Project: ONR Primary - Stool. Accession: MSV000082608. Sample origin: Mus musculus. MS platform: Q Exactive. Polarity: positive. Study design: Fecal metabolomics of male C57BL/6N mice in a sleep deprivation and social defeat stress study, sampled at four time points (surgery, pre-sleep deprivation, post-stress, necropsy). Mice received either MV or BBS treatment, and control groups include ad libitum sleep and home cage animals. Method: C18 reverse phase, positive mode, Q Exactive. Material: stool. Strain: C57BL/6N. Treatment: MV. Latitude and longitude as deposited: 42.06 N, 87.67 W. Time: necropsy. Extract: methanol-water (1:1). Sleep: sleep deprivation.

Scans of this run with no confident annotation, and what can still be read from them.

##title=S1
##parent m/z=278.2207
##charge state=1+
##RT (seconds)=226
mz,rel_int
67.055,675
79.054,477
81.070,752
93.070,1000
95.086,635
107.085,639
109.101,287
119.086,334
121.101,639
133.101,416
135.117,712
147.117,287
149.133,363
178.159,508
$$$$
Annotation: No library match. No confident formula. Small ions: 147.117 C11H15+, 135.117 C10H15+, 133.101 C10H13+, 121.101 C9H13+, 109.101 C8H13+, 107.085 C8H11+, 95.086 C7H11+, 81.070 C6H9+, 67.055 C5H7+.

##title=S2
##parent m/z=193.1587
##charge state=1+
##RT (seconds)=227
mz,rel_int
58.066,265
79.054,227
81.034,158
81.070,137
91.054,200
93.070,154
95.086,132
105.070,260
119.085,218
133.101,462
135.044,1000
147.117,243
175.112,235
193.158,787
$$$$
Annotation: The ion is C13H21O+. (p = 0.99).
Peaks: 79.054 C6H7+; 81.034 C5H5O+; 81.070 C6H9+; 91.054 C7H7+; 93.070 C7H9+; 95.086 C7H11+ (C6H10O lost); 105.070 C8H9+ (C5H12O lost); 119.085 C9H11+ (C4H10O lost); 133.101 C10H13+ (C3H8O lost); 147.117 C11H15+ (C2H6O lost); 193.158 C13H21O+ (precursor)

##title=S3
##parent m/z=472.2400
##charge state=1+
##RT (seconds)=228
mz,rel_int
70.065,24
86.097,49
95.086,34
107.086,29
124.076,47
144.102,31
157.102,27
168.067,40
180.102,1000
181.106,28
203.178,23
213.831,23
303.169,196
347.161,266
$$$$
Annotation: Tentative composition C20H34N5O8+. This spectrum alone may not be enough to confirm it. (p = 0.60).
Peaks: 86.097 C5H12N+; 124.076 C7H10NO+; 180.102 C10H14NO2+; 347.161 C18H23N2O5+

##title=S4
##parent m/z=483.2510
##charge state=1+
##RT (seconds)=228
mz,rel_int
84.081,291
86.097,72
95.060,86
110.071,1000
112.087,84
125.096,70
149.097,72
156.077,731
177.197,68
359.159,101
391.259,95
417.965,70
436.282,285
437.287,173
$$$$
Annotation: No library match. No confident formula. Small ions: 156.077 C6H10N3O2+, 149.097 C10H13O+, 125.096 C8H13O+, 112.087 C5H10N3+, 110.071 C5H8N3+, 95.060 C5H7N2+, 86.097 C5H12N+, 84.081 C5H10N+.

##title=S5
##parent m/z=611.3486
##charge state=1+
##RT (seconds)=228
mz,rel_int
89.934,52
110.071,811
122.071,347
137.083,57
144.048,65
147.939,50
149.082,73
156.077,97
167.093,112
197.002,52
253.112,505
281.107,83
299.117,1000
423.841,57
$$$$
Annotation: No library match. No confident formula. Small ions: 156.077 C6H10N3O2+, 149.082 C7H9N4+, 122.071 C6H8N3+, 110.071 C5H8N3+.

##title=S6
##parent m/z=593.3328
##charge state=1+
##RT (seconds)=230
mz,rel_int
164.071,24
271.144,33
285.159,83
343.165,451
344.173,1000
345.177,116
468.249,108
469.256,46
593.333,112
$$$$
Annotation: Likely formula C33H44N4O6 ([M+H]+, ion C33H45N4O6+). Class: Tetrapyrroles and derivatives. (p = 0.74).
Possible structures for C33H44N4O6 [M+H]+ (probability): CCC1=C(C)C(Cc2[nH]c(C=C3N=C(CC4NC(=O)C(C)C4CC)C(C)=C3CCC(=O)O)c(CCC(=O)O)c2C)NC1=O (in silico): 16%; other: 84%
Peaks: 285.159 C17H21N2O2+; 343.165 C19H23N2O4+; 344.173 C19H24N2O4+•; 468.249 C26H34N3O5+; 593.333 C33H45N4O6+ (precursor)

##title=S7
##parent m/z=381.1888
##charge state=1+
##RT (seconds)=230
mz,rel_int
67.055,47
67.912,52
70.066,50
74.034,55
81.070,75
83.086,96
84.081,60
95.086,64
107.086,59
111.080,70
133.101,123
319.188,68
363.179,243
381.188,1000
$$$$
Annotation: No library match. Formula candidates: C19H24F3N4O+ (score 0.42, explains 88%). Precursor loses H2O to 363.179. Small ions: 133.101 C10H13+, 107.086 C8H11+, 95.086 C7H11+, 84.081 C5H10N+, 83.086 C6H11+, 81.070 C6H9+, 70.066 C4H8N+, 67.055 C5H7+.

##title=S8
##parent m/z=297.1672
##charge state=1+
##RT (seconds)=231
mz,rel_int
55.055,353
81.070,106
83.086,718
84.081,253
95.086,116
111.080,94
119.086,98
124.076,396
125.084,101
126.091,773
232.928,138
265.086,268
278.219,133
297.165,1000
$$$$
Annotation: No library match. No confident formula. Small ions: 126.091 C7H12NO+, 124.076 C7H10NO+, 119.086 C9H11+, 111.080 C7H11O+, 95.086 C7H11+, 84.081 C5H10N+, 83.086 C6H11+, 81.070 C6H9+, 55.055 C4H7+.

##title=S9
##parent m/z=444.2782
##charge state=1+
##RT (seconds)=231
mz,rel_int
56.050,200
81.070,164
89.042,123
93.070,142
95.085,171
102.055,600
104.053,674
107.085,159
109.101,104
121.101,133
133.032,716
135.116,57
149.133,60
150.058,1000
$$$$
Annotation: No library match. Formula candidates: C23H42NO5S+ (score 0.56, explains 100%). If C23H42NO5S+: assigned ions: 150.058 C5H12NO2S+, 149.133 C11H17+, 135.116 C10H15+, 133.032 C5H9O2S+, 121.101 C9H13+, 109.101 C8H13+, 107.085 C8H11+, 104.053 C4H10NS+, 102.055 C4H8NO2+, 95.085 C7H11+, 93.070 C7H9+, 89.042 C4H9S+, 81.070 C6H9+, 56.050 C3H6N+.

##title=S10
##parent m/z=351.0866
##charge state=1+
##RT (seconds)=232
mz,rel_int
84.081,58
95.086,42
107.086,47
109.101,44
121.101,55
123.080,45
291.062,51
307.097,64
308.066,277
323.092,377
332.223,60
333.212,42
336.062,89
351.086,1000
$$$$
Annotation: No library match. No confident formula. Precursor loses CO to 323.092, CO2 to 307.097. Small ions: 123.080 C8H11O+, 121.101 C9H13+, 109.101 C8H13+, 107.086 C8H11+, 95.086 C7H11+, 84.081 C5H10N+.

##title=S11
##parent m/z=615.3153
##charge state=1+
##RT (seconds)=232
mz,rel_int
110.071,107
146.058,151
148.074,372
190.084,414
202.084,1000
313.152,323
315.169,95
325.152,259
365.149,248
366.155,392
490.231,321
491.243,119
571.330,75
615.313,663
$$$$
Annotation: [M+Na]+ of C33H44N4O6; best candidate, uncertain: Urobilinogen, CCC1=C(C)C(Cc2[nH]c(Cc3[nH]c(CC4NC(=O)C(C)=C4CC)c(C)c3CCC(=O)O)c(CCC(=O)O)c2C)NC1=O. (p = 0.69).
Possible structures for C33H44N4O6 [M+Na]+ (probability): Urobilinogen, CCC1=C(C)C(Cc2[nH]c(Cc3[nH]c(CC4NC(=O)C(C)=C4CC)c(C)c3CCC(=O)O)c(CCC(=O)O)c2C)NC1=O: 69%; CCC1=C(C)C(Cc2[nH]c(Cc3[nH]c(CC4NC(=O)C(CC)=C4C)c(C)c3CCC(=O)O)c(CCC(=O)O)c2C)NC1=O: 8%; other: 23%
Peaks: 110.071 C5H8N3+; 146.058 C7H9NNaO+; 148.074 C7H11NNaO+; 190.084 C9H13NNaO2+; 202.084 C10H13NNaO2+; 313.152 C16H22N2NaO3+; 315.169 C16H24N2NaO3+; 365.149 C21H21N2O4+; 366.155 C19H23N2NaO4+•; 490.231 C26H33N3NaO5+; 615.313 C33H44N4NaO6+ (precursor)

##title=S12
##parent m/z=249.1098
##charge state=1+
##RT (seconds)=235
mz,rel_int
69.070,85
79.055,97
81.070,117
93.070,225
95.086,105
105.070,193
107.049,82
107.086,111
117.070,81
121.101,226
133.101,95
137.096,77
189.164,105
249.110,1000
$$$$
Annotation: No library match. No confident formula. Small ions: 137.096 C9H13O+, 133.101 C10H13+, 121.101 C9H13+, 107.086 C8H11+, 107.049 C7H7O+, 105.070 C8H9+, 95.086 C7H11+, 93.070 C7H9+, 81.070 C6H9+, 79.055 C6H7+, 69.070 C5H9+.

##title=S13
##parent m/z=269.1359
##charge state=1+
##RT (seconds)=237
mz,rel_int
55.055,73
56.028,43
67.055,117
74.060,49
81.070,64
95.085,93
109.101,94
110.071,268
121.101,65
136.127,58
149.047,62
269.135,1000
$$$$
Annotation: Tentative composition C12H22NaO5+. This ion alone may not settle the call. (p = 0.53).
Peaks: 55.055 C4H7+; 67.055 C5H7+; 81.070 C6H9+; 95.085 C7H11+; 109.101 C8H13+; 121.101 C9H13+; 269.135 C12H22NaO5+ (precursor)

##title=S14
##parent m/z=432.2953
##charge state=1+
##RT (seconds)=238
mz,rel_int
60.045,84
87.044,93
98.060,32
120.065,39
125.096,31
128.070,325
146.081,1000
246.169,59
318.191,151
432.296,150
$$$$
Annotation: Tentative composition C22H42NO7+. This scan alone may not settle the call. (p = 0.74).
Peaks: 60.045 C2H6NO+; 87.044 C4H7O2+; 128.070 C6H10NO2+; 146.081 C6H12NO3+; 246.169 C12H24NO4+; 318.191 C15H28NO6+; 432.296 C22H42NO7+ (precursor)

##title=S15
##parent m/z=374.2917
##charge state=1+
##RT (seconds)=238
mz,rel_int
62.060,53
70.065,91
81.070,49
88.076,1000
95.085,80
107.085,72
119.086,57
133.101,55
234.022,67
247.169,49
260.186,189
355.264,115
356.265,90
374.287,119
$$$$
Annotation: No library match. No confident formula. Small ions: 133.101 C10H13+, 119.086 C9H11+, 107.085 C8H11+, 95.085 C7H11+, 88.076 C4H10NO+, 70.065 C4H8N+, 62.060 C2H8NO+.
